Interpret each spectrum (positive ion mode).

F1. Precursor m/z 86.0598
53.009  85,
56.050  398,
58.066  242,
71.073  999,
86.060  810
C4H8NO+; most likely C4H7NO as [M+H]+. No structure assigned. The spectrum may be mixed. tR 1634 s. Energy setting: 53.

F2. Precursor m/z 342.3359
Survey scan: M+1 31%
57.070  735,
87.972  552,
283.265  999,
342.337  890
Ion formula C21H44NO2+; adduct and structure open. tR 1637 s. Energy setting: 53.

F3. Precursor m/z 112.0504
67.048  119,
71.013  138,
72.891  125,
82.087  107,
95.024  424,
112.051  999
C4H6N3O+; most likely C4H5N3O as [M+H]+. No structure assigned. tR 1637 s. Energy setting: 53.

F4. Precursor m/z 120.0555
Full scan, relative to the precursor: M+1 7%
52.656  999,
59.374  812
Tentative composition C6H6N3+. This scan alone may not settle the call. Much of the strong signal is not assigned to this ion. tR 1637 s. Energy setting: 53.

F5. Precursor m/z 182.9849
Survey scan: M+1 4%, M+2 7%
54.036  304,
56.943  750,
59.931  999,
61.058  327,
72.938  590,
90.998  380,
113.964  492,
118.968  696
Reads as inorganic or metal-containing ion. tR 1640 s. Energy setting: 53.

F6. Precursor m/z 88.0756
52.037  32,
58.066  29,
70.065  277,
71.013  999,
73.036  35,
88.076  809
C4H10NO+; most likely C4H9NO as [M+H]+. No structure assigned. The spectrum may be mixed. tR 1640 s. Energy setting: 53.

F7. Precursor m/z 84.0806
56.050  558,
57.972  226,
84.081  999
Ion formula C5H10N+; adduct and structure open. This scan alone may not settle the call. The spectrum may be mixed. tR 1640 s. Energy setting: 53.
Annotated peaks: 56.050 = C3H6N+ (C2H4 lost); 84.081 = precursor
Chance of each structure for C5H9N [M+H]+: Pentanenitrile, CCCCC#N: 0.09; 2-Methylbutyronitrile, CCC(C)C#N: 0.04; none of these: 0.87

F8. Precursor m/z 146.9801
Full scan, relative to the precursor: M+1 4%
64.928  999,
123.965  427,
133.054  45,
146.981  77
Reads as inorganic or metal-containing ion. This scan alone may not settle the call. tR 1640 s. Energy setting: 53.

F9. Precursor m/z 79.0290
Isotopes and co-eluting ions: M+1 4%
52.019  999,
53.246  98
Ion formula C4H3N2+; adduct and structure open. This scan alone may not settle the call. tR 1640 s. Energy setting: 53.
Annotated peaks: 52.019 = C3H2N+ (HCN lost)
Chance of each structure for C4H2N2 [M+H]+: fumaronitrile, N#CC=CC#N: 0.19; 2,6-diazabicyclo[2.2.0]hexa-1(6),2,4-triene, c1nc2ncc1-2: 0.03; none of these: 0.78

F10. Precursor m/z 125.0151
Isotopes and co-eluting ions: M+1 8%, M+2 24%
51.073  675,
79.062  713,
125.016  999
Tentative composition C7H6Cl+. Possibly formed in the source. tR 1640 s. Energy setting: 53.

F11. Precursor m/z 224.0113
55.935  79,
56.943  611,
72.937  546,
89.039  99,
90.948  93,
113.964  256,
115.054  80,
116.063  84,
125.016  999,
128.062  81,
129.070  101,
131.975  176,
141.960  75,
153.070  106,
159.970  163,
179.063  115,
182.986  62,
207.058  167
No confident match or formula. The spectrum may be mixed. tR 1641 s. Energy setting: 53.

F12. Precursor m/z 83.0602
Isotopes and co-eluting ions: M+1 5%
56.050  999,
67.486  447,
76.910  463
Ion formula C4H7N2+; adduct and structure open. tR 1643 s. Energy setting: 53.
Annotated peaks: 56.050 = C3H6N+ (HCN lost)

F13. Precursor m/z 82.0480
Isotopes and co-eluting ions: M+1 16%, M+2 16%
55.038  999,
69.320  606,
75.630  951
Ion formula C4H5N2+; adduct and structure open. The selected precursor is its M+1 isotope peak. tR 1643 s. Energy setting: 53.

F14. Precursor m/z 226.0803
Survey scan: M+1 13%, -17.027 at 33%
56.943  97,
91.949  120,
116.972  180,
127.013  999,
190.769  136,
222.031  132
Tentative composition C12H15ClNO+. The selected precursor is its M+2 isotope peak. tR 1643 s. Energy setting: 53.

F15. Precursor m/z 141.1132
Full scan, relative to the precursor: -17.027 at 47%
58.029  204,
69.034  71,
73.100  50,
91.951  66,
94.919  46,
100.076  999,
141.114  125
Tentative composition C6H13N4+. Much of the strong signal is not assigned to this ion. tR 1644 s. Energy setting: 53.

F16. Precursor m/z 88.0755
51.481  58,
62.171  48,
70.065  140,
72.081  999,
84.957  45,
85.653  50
Ion formula C4H10NO+; adduct and structure open. The spectrum may be mixed. tR 1647 s. Energy setting: 53.

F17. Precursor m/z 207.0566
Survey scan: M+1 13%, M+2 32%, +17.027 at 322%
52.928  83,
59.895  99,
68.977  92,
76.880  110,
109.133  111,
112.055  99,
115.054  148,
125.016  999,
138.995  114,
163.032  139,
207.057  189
Tentative composition C12H12ClO+. tR 1647 s. Energy setting: 53.
Annotated peaks: 115.054 = C9H7+ (C3H5ClO lost); 125.016 = C7H6Cl+ (C5H6O lost); 138.995 = C7H4ClO+ (C5H8 lost); 163.032 = C10H8Cl+ (C2H4O lost); 207.057 = precursor

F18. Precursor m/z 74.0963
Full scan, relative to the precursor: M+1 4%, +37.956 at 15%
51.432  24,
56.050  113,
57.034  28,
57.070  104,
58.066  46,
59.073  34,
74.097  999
Ion formula C4H12N+; adduct and structure open. tR 1650 s. Energy setting: 53.

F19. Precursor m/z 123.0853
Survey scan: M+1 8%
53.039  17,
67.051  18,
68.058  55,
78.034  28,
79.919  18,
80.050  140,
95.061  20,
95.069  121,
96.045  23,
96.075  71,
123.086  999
Neutral losses: HCN to 96.075. tR 1650 s. Energy setting: 53.

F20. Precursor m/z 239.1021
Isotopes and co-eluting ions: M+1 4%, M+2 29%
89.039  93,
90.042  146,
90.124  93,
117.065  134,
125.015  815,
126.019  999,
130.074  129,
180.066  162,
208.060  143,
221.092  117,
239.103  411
Ion formula C13H17ClNO+; adduct and structure open. The selected precursor is its M+1 isotope peak. tR 1650 s. Energy setting: 53.

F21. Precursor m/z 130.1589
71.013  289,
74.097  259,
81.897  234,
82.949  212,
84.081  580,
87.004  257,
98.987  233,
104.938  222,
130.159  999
Tentative composition C8H20N+. Much of the strong signal is not assigned to this ion. The spectrum may be mixed. tR 1650 s. Energy setting: 53.

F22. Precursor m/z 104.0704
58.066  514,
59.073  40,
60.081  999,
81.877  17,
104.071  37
C4H10NO2+; most likely C4H9NO2 as [M+H]+. No structure assigned. The spectrum may be mixed. tR 1650 s. Energy setting: 53.
Annotated peaks: 58.066 = C3H8N+ (CH2O2 lost); 60.081 = C3H10N+ (CO2 lost); 104.071 = precursor

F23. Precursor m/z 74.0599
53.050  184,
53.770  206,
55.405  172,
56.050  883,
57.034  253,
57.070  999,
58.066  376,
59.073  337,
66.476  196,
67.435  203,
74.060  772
Tentative composition C3H8NO+. The call may need more than this one scan. The spectrum may be mixed. tR 1651 s. Energy setting: 53.

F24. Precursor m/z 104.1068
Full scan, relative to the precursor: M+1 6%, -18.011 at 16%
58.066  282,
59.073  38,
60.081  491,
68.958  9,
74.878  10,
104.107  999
[M]+ of C5H14NO; best candidate, uncertain: Choline, C[N+](C)(C)CCO. tR 1653 s. Energy setting: 53.
Annotated peaks: 58.066 = C3H8N+ (C2H6O lost); 60.081 = C3H10N+ (C2H4O lost); 104.107 = precursor
Chance of each structure for C5H14NO [M]+: Choline, C[N+](C)(C)CCO: 0.67; none of these: 0.33

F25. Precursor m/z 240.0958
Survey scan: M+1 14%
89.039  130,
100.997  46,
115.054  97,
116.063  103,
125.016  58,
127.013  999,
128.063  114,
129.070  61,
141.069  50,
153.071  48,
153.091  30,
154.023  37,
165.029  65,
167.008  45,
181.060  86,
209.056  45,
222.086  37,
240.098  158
Ion formula C13H17ClNO+; adduct and structure open. The selected precursor is its M+2 isotope peak. tR 1653 s. Energy setting: 53.

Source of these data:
Sample origin: Rattus norvegicus
MS platform: Thermo Q Exactive Orbitrap
Study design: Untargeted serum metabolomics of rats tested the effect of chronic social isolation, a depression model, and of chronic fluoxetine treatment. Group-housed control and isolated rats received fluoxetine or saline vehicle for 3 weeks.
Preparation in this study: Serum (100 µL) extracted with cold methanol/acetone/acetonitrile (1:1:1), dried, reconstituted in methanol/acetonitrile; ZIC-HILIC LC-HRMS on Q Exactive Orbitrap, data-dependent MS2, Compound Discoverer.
Time: 3 weeks treatment
Treatment: vehicle (saline)
Health: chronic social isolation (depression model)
Material: serum
Data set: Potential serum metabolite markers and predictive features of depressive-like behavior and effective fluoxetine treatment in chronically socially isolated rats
